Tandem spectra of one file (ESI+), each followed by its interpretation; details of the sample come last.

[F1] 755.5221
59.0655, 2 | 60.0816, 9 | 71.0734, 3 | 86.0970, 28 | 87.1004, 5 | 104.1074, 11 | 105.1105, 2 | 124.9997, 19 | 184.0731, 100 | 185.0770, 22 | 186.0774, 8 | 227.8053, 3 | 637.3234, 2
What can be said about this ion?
Small ions: 104.1074 C5H14NO+, 86.0970 C5H12N+. No confident formula. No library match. Elutes at 1132 s.

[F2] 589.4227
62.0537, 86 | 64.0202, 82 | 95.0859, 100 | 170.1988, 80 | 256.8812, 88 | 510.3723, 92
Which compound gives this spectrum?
Ion formula probably C32H62O7P+. A better scan would help confirm this. Elutes at 1130 s.

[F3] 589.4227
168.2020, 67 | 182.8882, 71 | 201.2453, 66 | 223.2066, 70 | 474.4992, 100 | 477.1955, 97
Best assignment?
Ion formula probably C32H62O7P+. A better scan would help confirm this. Elutes at 1131 s.

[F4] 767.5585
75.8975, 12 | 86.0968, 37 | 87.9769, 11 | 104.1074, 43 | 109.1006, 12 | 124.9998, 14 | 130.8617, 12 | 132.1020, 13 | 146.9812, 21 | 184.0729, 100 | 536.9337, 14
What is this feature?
Small ions: 104.1074 C5H14NO+, 86.0968 C5H12N+. No confident formula. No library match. Elutes at 1121 s.

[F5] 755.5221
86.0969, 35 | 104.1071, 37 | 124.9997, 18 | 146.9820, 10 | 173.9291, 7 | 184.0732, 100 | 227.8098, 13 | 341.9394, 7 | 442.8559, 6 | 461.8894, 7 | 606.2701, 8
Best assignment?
Small ions: 104.1071 C5H14NO+, 86.0969 C5H12N+. No confident formula. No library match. Elutes at 1122 s.

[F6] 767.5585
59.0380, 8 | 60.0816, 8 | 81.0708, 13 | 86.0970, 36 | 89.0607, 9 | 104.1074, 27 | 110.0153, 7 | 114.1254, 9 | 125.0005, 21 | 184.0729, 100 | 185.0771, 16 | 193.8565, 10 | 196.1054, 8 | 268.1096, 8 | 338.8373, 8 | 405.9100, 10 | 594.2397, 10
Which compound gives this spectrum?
Small ions: 104.1074 C5H14NO+, 86.0970 C5H12N+. No confident formula. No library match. Elutes at 1128 s.

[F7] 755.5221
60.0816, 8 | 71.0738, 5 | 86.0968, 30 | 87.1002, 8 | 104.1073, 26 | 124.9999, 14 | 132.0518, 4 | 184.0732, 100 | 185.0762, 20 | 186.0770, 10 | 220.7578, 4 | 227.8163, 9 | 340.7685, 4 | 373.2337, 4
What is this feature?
Small ions: 104.1073 C5H14NO+, 86.0968 C5H12N+. No confident formula. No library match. Elutes at 1132 s.

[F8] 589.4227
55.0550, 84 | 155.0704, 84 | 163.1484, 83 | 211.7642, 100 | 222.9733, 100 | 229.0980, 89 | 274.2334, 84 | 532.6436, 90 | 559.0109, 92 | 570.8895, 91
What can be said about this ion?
Ion formula probably C32H62O7P+. A better scan would help confirm this. Elutes at 1127 s.

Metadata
Sample origin: Homo sapiens
Instrument: Q Exactive Plus
Run details: extract: MTBE/methanol; material: blood plasma
Dataset: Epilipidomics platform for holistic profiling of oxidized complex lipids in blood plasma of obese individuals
